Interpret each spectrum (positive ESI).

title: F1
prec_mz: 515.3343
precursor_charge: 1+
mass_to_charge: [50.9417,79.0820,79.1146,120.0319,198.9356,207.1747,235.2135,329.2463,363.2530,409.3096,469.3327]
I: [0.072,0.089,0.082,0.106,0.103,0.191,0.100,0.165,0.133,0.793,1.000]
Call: Composition C29H48NaO6+; not identified further. This ion alone may not settle the call. RT 5.9 min.

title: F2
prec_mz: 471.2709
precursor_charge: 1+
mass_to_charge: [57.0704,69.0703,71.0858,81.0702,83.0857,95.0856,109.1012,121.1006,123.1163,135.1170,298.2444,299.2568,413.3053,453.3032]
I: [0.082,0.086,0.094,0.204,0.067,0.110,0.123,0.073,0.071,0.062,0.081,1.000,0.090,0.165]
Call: Composition C21H44O9P+; not identified further. RT 5.9 min.

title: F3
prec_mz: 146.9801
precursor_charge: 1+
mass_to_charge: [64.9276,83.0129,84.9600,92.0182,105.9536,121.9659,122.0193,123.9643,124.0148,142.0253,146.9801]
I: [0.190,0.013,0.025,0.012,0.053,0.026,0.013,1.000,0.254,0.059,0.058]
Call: Likely inorganic or metal-containing ion. This scan alone may not settle the call. (p = 0.78). RT 6.1 min.

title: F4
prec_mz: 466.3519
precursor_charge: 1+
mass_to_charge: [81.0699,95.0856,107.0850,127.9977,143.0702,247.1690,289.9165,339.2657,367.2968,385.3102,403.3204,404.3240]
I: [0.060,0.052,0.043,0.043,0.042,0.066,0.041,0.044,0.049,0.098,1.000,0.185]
assignment: ["C6H9+","C7H11+","C8H11+",null,"C7H11O3+","C16H23O2+",null,null,null,"C26H41O2+ (CH7NO3 lost)","C26H43O3+ (CH5NO2 lost)",null]
Call: Ion formula probably C27H48NO5+. (p = 0.75). RT 6.2 min.

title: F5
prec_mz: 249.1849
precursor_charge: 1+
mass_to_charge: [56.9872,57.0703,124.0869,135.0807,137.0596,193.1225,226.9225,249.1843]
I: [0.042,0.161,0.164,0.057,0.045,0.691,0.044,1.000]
assignment: [null,"C4H9+",null,"C9H11O+","C8H9O2+","C12H17O2+ (C4H8 lost)",null,"precursor"]
Call: Tentatively 3',5'-Bis(tert-butyl)-4'-hydroxyacetophenone, CC(=O)c1cc(C(C)(C)C)c(O)c(C(C)(C)C)c1 (C16H24O2, [M+H]+). (p = 0.69). RT 6.2 min.
Chance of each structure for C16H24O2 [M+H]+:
  69% 3',5'-Bis(tert-butyl)-4'-hydroxyacetophenone, CC(=O)c1cc(C(C)(C)C)c(O)c(C(C)(C)C)c1
  6% methyl 3,5-ditert-butylbenzoate, COC(=O)c1cc(C(C)(C)C)cc(C(C)(C)C)c1
  4% 3,5-ditert-butyl-2-methoxybenzaldehyde, COc1c(C=O)cc(C(C)(C)C)cc1C(C)(C)C
  21% none of these

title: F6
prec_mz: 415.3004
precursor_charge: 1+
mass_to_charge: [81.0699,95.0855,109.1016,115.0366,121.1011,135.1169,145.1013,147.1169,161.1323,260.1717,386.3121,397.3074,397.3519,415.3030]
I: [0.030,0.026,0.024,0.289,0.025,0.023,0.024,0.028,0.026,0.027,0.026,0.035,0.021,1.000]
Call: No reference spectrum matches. No confident formula. Small ions: 161.1323 C12H17+, 147.1169 C11H15+, 145.1013 C11H13+, 135.1169 C10H15+, 121.1011 C9H13+, 109.1016 C8H13+, 95.0855 C7H11+, 81.0699 C6H9+. RT 6.3 min.

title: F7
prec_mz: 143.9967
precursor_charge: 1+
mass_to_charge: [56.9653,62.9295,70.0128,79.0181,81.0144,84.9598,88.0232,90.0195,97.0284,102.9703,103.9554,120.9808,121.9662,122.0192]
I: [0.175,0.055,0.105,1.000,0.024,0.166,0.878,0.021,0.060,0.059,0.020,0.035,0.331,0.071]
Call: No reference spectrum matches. No confident formula. Small ions: 97.0284 C5H5O2+, 79.0181 C5H3O+. RT 6.3 min.

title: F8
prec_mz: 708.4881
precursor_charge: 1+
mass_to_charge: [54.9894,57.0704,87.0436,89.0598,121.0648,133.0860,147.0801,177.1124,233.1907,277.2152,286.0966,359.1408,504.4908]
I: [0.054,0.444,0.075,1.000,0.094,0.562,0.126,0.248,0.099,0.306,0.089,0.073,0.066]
assignment: [null,"C4H9+ (piece *C(C)(C)C)","C4H7O2+","C4H9O2+ (piece *CCOCCO)","C8H9O+","C6H13O3+ (piece *CCOCCOCCO)","C10H11O+","C8H17O4+ (piece *CCOCCOCCOCCO)","C16H25O+ (piece *CCOc1ccc(C(C)(C)CC(C)(C)C)cc1)","C18H29O2+ (piece *CCOCCOc1ccc(C(C)(C)CC(C)(C)C)cc1)",null,null,null]
Call: Likely Octoxynol-11, CC(C)(C)CC(C)(C)c1ccc(OCCOCCOCCOCCOCCOCCOCCOCCOCCOCCOCCO)cc1 (C36H66O12, [M+NH4]+). Class: Benzene and substituted derivatives. (p = 0.74). RT 6.3 min.
Chance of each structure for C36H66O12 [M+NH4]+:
  74% Octoxynol-11, CC(C)(C)CC(C)(C)c1ccc(OCCOCCOCCOCCOCCOCCOCCOCCOCCOCCOCCO)cc1
  3% CCCCCCCCc1ccc(OCCOCCOCCOCCOCCOCCOCCOCCOCCOCCOCCO)cc1
  23% none of these

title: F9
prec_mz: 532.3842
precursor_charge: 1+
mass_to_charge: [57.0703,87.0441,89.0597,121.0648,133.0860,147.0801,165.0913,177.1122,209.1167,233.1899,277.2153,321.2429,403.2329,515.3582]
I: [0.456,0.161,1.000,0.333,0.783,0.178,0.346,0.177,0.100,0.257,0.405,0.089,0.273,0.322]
assignment: ["C4H9+ (piece *C(C)(C)C)","C4H7O2+",null,"C8H9O+",null,"C10H11O+","C10H13O2+",null,"C12H17O3+","C16H25O+ (piece *CCOc1ccc(C(C)(C)CC(C)(C)C)cc1)","C18H29O2+ (piece *CCOCCOc1ccc(C(C)(C)CC(C)(C)C)cc1)",null,"C20H35O8+ (piece *c1ccc(OCCOCCOCCOCCOCCOCCOCCO)cc1)","C28H51O8+ (NH3 lost)"]
Call: Likely CC(C)(C)CC(C)(C)c1ccc(OCCOCCOCCOCCOCCOCCOCCO)cc1 (C28H50O8, [M+NH4]+). Class: Benzene and substituted derivatives. (p = 0.77). RT 6.4 min.
Chance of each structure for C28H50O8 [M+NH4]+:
  77% CC(C)(C)CC(C)(C)c1ccc(OCCOCCOCCOCCOCCOCCOCCO)cc1
  23% none of these

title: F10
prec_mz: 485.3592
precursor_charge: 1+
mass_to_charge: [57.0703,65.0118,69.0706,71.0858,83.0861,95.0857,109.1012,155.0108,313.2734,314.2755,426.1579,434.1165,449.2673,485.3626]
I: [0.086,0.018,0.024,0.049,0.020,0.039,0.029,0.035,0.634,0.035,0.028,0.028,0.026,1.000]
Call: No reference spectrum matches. Ranked ion formulas (unconfirmed): C29H50NaO4+, score 0.10; C26H49N2O6+, score 0.08. Small ions: 95.0857 C7H11+, 71.0858 C5H11+, 57.0703 C4H9+. RT 6.4 min.

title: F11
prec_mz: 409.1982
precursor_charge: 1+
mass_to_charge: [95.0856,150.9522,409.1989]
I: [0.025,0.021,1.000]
assignment: ["C7H11+",null,"precursor"]
Call: Ion formula probably C23H30NaO5+. This scan alone may not settle the call. (p = 0.73). RT 6.5 min.

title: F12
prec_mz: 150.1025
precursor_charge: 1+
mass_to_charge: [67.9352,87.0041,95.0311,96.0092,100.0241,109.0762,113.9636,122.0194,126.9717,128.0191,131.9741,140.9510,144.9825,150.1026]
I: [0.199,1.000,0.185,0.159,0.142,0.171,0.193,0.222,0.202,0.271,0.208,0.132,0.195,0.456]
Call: Ion formula probably C8H12N3+. This spectrum alone may not be enough to confirm it. Much of the strong signal is not assigned to this ion. RT 6.5 min.

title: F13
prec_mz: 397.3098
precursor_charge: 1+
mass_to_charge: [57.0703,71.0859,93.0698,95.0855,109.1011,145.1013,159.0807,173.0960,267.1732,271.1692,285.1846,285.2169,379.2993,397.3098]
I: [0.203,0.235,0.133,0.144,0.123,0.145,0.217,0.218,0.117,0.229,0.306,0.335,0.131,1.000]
assignment: ["C4H9+","C5H11+","C7H9+","C7H11+","C8H13+","C11H13+","C11H11O+","C12H13O+",null,"C18H23O2+","C19H25O2+",null,"C27H39O+ (H2O lost)","precursor"]
Call: Composition C27H41O2+; not identified further. (p = 0.99). RT 6.6 min.

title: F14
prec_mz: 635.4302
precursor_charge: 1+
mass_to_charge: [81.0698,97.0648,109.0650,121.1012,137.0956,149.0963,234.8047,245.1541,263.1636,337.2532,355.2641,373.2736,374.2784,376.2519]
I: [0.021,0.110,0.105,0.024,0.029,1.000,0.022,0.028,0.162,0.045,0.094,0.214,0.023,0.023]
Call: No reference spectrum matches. Ranked ion formulas (unconfirmed): C40H59O6+, score 0.78. The first would be C40H58O6 as [M+H]+. Under C40H59O6+: peaks explained: 373.2736 C24H37O3+, 355.2641 C24H35O2+, 337.2532 C24H33O+, 263.1636 C16H23O3+, 149.0963 C10H13O+, 109.0650 C7H9O+, 97.0648 C6H9O+. RT 6.9 min.

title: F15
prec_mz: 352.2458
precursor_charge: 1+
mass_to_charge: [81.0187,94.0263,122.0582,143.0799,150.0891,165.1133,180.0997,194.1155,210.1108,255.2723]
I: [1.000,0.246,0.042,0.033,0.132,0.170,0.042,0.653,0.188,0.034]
assignment: ["CH5O4+","C3H5NNaO+","C5H9NNaO+",null,"C7H13NNaO+",null,"C8H15NNaO2+","C9H17NNaO2+","C9H17NNaO3+",null]
Call: C18H35NNaO4+; most likely C18H35NO4 as [M+Na]+. No structure assigned. (p = 0.77). RT 6.9 min.
Chance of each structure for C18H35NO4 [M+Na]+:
  19% CCCCCCCCC1OOC(CCCCCCCC(N)=O)O1 (in silico)
  81% none of these

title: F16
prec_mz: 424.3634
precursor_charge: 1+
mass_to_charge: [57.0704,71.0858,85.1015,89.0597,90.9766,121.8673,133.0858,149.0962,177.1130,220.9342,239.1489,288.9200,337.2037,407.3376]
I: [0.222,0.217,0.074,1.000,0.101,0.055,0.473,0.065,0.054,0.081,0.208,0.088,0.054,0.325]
assignment: ["C4H9+","C5H11+","C6H13+",null,null,null,null,"C10H13O+",null,null,"C10H23O6+",null,null,"C22H47O6+ (NH3 lost)"]
Call: [M+NH4]+ of C22H46O6; a weak lead is Laureth-5, CCCCCCCCCCCCOCCOCCOCCOCCOCCO or something close to it. Class: Organooxygen compounds. (p = 0.66). RT 7.0 min.
Chance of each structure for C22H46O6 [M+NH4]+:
  66% Laureth-5, CCCCCCCCCCCCOCCOCCOCCOCCOCCO
  7% CCCCCC(C)CCCCCOCCOCCOCCOCCOCCO
  6% CCCCCCCCC(C)CCOCCOCCOCCOCCOCCO
  3% CCCCCCC(C)CCCCOCCOCCOCCOCCOCCO
  18% none of these

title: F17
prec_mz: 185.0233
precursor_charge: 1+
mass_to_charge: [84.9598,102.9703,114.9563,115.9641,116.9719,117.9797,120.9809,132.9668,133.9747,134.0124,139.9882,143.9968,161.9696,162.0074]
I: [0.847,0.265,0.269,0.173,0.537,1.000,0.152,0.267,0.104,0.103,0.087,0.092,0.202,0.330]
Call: Likely inorganic or metal-containing ion. (p = 0.80). RT 7.0 min.

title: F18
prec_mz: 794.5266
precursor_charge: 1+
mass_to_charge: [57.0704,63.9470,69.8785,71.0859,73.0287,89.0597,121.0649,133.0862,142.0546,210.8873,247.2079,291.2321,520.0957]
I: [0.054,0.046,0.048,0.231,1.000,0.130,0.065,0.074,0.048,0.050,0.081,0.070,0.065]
assignment: ["C4H9+",null,null,"C5H11+","C3H5O2+","C4H9O2+","C8H9O+","C6H13O3+",null,null,null,"C19H31O2+",null]
Call: C40H76NO14+; most likely C40H72O14 as [M+NH4]+. No structure assigned. (p = 0.80). RT 7.1 min.
Chance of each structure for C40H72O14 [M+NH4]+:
  12% CCCCCCCCCc1ccc(OCCOCCOCCOCCOCCOCCOCCOCCOCCOCCOCCOCC(=O)OC)cc1
  10% CCCCCCCCCc1ccc(OCCOCCOCCOCCOCCOCCOCCOCCOCCOCCOCCOCCC(=O)O)cc1
  6% CCCCCCCCCc1ccc(OCCOCCOCCOCCOCCOCCOCCOCCOCCOCCOCCOCCOC=O)cc1 (in silico)
  72% none of these

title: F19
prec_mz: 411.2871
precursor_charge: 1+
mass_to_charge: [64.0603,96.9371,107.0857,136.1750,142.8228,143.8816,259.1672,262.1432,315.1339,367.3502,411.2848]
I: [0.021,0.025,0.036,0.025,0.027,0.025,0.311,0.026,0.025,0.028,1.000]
assignment: [null,null,"C8H11+",null,null,null,"C15H24NaO2+",null,null,null,"precursor"]
Call: Ion formula probably C25H40NaO3+. This scan alone may not settle the call. (p = 0.85). RT 7.2 min.

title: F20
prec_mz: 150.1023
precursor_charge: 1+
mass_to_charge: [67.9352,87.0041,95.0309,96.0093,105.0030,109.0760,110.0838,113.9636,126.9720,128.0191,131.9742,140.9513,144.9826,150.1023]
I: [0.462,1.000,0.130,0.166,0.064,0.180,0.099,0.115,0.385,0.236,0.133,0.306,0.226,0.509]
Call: Ion formula probably C8H12N3+. This spectrum alone may not be enough to confirm it. Much of the strong signal is not assigned to this ion. RT 7.3 min.

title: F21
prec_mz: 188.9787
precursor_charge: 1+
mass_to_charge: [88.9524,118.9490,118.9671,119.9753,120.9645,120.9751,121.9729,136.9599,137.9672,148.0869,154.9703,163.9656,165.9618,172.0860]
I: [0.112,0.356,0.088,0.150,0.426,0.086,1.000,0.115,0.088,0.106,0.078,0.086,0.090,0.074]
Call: Likely inorganic or metal-containing ion. (p = 0.80). RT 7.3 min.

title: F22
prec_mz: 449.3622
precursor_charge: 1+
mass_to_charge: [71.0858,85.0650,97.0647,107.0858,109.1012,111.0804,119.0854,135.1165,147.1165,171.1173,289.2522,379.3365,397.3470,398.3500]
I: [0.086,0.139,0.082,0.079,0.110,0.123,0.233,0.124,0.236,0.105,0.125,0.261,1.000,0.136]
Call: Ion formula probably C28H49O4+. RT 7.6 min.

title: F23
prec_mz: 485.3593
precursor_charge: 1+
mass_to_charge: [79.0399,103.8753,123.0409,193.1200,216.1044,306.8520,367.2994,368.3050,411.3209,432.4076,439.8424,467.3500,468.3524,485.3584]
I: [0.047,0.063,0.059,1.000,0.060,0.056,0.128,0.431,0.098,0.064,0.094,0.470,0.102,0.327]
assignment: ["C2H7O3+",null,"C5H8NaO2+","C10H18NaO2+",null,null,"C26H39O+","C24H41NaO+•",null,null,null,"C29H48NaO3+ (H2O lost)",null,"precursor"]
Call: [M+Na]+ of C29H50O4; a weak lead is Cc1c(C)c2c(c(C)c1O)CCC(C)(CCCC(C)CCCC(C)(O)CCCC(C)(C)O)O2 or something close to it. This ion alone may not settle the call. (p = 0.52). RT 7.8 min.

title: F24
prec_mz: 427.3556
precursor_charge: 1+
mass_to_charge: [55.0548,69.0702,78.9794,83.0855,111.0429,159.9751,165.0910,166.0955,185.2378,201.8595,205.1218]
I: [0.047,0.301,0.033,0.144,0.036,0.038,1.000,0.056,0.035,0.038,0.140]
assignment: ["C4H7+","C5H9+",null,"C6H11+",null,null,"C10H13O2+",null,null,null,"C13H17O2+"]
Call: C29H47O2+; most likely C29H46O2 as [M+H]+. No structure assigned. Class: Prenol lipids. (p = 0.86). RT 7.9 min.
Chance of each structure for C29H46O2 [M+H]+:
  48% CC(C)=CCCC(C)=CCCC(C)CCCC1(C)CCc2c(C)c(O)c(C)c(C)c2O1
  52% none of these

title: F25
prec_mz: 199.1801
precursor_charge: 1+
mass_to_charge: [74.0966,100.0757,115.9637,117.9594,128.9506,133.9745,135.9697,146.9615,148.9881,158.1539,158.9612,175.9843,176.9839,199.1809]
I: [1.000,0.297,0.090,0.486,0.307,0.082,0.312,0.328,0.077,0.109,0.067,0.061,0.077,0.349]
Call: Ion formula probably C11H23N2O+. This ion alone may not settle the call. RT 8.0 min.

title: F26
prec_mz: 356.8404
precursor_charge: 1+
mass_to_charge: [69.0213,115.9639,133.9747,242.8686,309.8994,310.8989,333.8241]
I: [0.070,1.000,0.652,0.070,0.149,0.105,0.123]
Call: Likely inorganic or metal-containing ion. (p = 0.80). RT 8.1 min.

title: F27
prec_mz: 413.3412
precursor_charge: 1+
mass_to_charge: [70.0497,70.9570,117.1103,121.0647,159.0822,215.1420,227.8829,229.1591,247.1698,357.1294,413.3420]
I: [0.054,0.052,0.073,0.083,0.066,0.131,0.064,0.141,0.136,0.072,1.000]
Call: Ion formula probably C28H45O2+. RT 8.4 min.

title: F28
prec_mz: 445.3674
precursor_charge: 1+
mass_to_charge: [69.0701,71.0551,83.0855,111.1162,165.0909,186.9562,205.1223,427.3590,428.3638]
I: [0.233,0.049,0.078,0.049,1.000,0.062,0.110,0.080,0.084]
assignment: ["C5H9+",null,"C6H11+","C8H15+","C10H13O2+",null,"C13H17O2+",null,null]
Call: Composition C29H49O3+; not identified further. Class: Prenol lipids. This scan alone may not settle the call. (p = 0.96). RT 8.6 min.

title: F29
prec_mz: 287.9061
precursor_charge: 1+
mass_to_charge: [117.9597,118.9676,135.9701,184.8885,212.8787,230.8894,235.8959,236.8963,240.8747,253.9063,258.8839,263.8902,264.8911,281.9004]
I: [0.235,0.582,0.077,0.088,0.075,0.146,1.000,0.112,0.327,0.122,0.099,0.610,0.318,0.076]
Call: Likely inorganic or metal-containing ion. (p = 0.80). RT 8.6 min.

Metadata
Organism or sample type: Rattus norvegicus
Mass spectrometer: maXis
Material: feces
Method: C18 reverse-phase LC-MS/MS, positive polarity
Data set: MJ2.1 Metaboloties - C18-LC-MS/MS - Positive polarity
Tags: MJ2.1 metabolites
